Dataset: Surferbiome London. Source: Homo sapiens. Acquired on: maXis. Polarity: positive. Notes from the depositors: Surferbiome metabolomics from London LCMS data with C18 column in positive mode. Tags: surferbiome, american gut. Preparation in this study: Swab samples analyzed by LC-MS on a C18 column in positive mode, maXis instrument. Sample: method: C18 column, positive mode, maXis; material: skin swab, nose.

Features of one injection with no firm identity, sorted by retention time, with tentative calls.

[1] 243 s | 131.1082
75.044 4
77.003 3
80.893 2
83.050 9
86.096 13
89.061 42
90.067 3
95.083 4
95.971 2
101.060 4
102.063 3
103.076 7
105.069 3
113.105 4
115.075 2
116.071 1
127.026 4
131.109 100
Neutral losses: C2H4 to 103.076, C3H6 to 89.061. By mass alone: 101.060 C5H9O2+. No confident formula. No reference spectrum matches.

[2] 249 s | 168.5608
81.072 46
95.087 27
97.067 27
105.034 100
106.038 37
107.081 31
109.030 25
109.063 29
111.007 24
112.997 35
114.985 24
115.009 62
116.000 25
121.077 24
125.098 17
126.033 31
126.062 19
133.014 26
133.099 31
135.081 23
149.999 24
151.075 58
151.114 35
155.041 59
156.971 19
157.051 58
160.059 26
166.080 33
No confident formula. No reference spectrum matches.

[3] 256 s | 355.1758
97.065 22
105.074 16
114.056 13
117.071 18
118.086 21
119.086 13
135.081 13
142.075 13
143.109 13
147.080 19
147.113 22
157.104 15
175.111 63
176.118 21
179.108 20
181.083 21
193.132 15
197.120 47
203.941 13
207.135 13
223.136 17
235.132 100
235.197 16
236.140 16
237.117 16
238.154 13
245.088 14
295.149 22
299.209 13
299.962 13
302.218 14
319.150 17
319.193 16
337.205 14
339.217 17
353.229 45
Best ion formula, uncertain: C18H27O7+. Much of the strong signal is not assigned to this ion.

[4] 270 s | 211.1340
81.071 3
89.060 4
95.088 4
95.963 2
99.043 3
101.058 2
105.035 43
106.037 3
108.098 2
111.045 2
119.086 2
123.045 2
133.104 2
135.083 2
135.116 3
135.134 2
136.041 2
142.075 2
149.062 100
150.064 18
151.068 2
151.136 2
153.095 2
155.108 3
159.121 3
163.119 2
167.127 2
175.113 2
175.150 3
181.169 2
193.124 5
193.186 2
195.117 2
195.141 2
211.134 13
Ion formula C12H19O3+; adduct and structure open. This scan alone may not settle the call. Much of the strong signal is not assigned to this ion.

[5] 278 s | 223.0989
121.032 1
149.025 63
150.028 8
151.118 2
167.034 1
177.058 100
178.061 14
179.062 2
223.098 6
Tentative formulas, best first: C9H19O4S+ 0.26. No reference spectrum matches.

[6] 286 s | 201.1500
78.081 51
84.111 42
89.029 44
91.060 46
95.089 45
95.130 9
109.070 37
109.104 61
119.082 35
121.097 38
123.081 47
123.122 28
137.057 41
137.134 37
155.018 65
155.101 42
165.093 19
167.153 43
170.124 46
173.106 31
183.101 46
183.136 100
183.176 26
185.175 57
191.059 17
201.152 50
Neutral losses: CH2O2 + H2O to 137.134. No confident formula. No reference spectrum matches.

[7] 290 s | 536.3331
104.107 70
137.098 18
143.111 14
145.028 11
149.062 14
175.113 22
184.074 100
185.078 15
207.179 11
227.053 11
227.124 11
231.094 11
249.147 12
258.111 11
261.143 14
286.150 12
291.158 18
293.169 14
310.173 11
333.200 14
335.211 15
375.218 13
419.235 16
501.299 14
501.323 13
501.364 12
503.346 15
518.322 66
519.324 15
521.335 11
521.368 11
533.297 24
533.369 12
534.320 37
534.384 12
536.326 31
Best ion formula, uncertain: C26H51NO8P+.

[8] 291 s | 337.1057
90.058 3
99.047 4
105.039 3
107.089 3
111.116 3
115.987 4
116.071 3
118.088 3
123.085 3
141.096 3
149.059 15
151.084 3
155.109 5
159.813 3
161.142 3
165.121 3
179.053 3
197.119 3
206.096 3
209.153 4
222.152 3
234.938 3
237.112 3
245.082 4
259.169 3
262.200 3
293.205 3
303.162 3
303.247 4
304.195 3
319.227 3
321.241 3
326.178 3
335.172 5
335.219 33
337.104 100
Best ion formula, uncertain: C18H18NaO5+. Another ion of the same compound would help confirm this.

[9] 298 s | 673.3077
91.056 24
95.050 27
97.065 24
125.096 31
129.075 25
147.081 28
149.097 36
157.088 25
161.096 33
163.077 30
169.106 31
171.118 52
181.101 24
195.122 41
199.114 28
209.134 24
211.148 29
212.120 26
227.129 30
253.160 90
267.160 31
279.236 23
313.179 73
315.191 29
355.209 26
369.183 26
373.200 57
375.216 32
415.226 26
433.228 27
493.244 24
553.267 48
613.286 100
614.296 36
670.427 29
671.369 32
Neutral losses: C6H12O6 to 493.244. By mass alone: 125.096 C8H13O+, 97.065 C6H9O+, 95.050 C6H7O+. No confident formula. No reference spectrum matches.

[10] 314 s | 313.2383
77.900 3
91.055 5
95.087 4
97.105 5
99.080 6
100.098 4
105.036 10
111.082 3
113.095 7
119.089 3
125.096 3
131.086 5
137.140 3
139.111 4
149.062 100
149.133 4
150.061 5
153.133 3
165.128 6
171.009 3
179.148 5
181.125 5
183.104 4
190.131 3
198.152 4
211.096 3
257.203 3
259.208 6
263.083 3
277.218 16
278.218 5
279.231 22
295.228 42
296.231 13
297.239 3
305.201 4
Best ion formula, uncertain: C18H33O4+. Another ion of the same compound would help confirm this. Much of the strong signal is not assigned to this ion.

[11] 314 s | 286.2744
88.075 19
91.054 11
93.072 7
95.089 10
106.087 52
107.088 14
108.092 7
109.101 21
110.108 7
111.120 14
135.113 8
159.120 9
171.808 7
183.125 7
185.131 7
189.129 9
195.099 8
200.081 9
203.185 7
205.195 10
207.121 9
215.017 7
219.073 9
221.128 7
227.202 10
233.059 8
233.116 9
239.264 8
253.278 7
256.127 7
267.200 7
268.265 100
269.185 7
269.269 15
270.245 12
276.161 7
Best ion formula, uncertain: C17H36NO2+.

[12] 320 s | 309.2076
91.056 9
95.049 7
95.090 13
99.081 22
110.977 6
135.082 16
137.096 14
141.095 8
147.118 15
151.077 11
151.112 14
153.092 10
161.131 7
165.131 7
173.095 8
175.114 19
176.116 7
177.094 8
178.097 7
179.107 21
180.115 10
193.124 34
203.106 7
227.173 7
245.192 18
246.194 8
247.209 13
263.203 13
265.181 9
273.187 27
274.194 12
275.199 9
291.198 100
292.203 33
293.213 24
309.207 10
Ion formula C18H29O4+; adduct and structure open. This scan alone may not settle the call.

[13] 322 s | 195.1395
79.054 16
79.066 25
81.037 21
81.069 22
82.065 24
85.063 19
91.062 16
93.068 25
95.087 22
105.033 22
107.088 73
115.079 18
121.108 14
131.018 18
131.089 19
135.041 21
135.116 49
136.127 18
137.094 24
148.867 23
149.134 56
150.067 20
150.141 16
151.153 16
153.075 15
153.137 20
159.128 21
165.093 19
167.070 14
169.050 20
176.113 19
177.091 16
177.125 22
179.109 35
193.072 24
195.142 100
Neutral losses: CH2O2 to 149.134. No confident formula. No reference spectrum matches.

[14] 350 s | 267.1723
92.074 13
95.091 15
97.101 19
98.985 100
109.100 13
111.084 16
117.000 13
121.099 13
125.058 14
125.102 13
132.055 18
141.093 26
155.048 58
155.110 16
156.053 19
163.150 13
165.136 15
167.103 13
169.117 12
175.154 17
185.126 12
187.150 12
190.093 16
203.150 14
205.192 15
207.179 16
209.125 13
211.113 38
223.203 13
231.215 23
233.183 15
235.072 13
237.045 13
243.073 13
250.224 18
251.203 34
Neutral losses: H2S to 233.183. By mass alone: 97.101 C7H13+. No confident formula. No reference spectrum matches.

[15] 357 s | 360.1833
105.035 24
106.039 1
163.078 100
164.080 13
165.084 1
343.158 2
Ion formula C20H26NO5+; adduct and structure open. This scan alone may not settle the call. Much of the strong signal is not assigned to this ion.
